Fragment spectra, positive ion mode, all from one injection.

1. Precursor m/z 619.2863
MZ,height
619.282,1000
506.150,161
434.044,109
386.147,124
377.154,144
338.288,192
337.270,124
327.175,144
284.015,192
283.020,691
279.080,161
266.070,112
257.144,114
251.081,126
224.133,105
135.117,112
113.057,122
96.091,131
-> Tentatively the lipid LPI 18:2 (C27H49O12P, [M+Na]+). A better scan would help confirm this. (p = 0.69). RT 6.5 min.
Fragment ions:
113.057 = C4H10NaO2+
135.117 = C10H15+
251.081 = C11H17NaO3P+
279.080 = C21H11O+
284.015 = C11H8O9+•
327.175 = C24H23O+
337.270 = C19H38NaO3+
506.150 = C19H32NaO12P+•
619.282 = C27H49NaO12P+ precursor

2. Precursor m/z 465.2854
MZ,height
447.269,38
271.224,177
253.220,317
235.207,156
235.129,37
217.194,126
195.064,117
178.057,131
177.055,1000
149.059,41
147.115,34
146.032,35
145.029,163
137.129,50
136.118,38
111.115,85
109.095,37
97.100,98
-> Ion formula C26H41O7+; adduct and structure open. A better scan would help confirm this. (p = 0.93). RT 6.5 min.
Fragment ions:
145.029 = C9H5O2+
149.059 = C9H9O2+
177.055 = C10H9O3+
217.194 = C16H25+

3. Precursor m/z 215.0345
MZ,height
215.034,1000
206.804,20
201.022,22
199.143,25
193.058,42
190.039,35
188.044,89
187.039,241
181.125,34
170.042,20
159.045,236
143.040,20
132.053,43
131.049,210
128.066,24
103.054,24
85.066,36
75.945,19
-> Best ion formula, uncertain: C12H7O4+. A better scan would help confirm this. RT 6.7 min.

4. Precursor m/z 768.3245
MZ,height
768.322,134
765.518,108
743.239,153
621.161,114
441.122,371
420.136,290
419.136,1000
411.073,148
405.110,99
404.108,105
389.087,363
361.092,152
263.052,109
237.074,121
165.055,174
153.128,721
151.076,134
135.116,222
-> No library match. No formula scored well. Low-mass fragments fit 153.128 C10H17O+, 151.076 C9H11O2+, 135.116 C10H15+. RT 6.5 min.

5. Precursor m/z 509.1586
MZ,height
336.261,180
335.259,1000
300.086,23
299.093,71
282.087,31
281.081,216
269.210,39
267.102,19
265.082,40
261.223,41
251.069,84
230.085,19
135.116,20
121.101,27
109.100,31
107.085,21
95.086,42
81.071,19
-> Best ion formula, uncertain: C29H26NaO7+. A better scan would help confirm this. Some main peaks are unassigned, so the spectrum may be mixed. RT 6.5 min.

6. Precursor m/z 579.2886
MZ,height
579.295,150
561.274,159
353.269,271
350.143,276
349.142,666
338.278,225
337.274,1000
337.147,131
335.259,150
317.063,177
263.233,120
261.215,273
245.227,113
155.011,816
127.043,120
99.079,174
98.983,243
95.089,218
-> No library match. No formula scored well. RT 6.5 min.

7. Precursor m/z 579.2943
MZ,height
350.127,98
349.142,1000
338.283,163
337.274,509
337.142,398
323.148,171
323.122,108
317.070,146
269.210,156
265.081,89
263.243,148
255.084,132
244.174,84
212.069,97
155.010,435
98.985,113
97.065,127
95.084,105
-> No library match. No formula scored well. RT 6.5 min.

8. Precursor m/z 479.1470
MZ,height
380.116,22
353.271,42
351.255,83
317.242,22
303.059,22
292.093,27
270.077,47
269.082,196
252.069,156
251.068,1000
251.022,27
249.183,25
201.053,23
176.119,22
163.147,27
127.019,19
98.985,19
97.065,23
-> Best ion formula, uncertain: C28H24NaO6+. A better scan would help confirm this. (p = 0.90). RT 6.5 min.
Fragment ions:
251.068 = C14H12NaO3+
269.082 = C16H13O4+

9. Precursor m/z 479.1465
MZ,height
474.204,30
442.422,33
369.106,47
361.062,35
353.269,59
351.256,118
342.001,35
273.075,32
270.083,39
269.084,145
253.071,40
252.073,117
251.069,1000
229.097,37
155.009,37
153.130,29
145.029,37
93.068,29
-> Ion formula C28H24NaO6+; adduct and structure open. A better scan would help confirm this. (p = 0.97). RT 6.5 min.
Fragment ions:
251.069 = C16H11O3+

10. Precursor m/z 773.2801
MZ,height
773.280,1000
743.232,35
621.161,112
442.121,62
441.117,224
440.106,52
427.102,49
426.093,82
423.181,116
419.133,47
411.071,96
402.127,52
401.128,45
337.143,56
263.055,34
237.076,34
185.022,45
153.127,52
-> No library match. No formula scored well. Low-mass fragments fit 153.127 C10H17O+. RT 6.7 min.

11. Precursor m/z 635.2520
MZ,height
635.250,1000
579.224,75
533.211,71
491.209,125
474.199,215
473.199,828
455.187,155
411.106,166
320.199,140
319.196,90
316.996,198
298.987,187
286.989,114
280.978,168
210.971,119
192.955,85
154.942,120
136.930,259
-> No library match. No formula scored well. Neutral losses: C6H10O5 to 473.199, C6H12O6 to 455.187. RT 6.5 min.

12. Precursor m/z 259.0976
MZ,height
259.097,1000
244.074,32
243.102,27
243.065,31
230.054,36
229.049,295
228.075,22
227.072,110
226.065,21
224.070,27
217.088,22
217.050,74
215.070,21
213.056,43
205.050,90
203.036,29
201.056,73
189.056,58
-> Best ion formula, uncertain: C15H15O4+. A better scan would help confirm this. RT 6.7 min.

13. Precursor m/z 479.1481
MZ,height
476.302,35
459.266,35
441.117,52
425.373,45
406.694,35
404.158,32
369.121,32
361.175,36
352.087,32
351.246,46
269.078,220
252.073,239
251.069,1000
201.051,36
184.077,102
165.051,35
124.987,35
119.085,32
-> Best ion formula, uncertain: C28H24NaO6+. A better scan would help confirm this. (p = 0.90). RT 6.4 min.
Fragment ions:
251.069 = C14H12NaO3+
269.078 = C14H14NaO4+

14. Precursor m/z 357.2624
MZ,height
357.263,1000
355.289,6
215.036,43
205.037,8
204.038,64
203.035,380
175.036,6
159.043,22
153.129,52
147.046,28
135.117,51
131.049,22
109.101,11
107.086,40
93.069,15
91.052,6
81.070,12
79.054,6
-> Best ion formula, uncertain: C18H38NaO5+. Another ion of the same compound would help confirm this. RT 6.7 min.

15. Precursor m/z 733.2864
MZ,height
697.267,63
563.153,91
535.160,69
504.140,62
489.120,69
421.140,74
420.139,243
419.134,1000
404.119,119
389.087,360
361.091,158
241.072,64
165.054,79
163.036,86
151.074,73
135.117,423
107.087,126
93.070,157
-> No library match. No formula scored well. Low-mass fragments fit 135.117 C10H15+, 93.070 C7H9+. RT 6.5 min.

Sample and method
Organism or sample type: Citrus sinensis
Acquired on: maXis 4G
Preparation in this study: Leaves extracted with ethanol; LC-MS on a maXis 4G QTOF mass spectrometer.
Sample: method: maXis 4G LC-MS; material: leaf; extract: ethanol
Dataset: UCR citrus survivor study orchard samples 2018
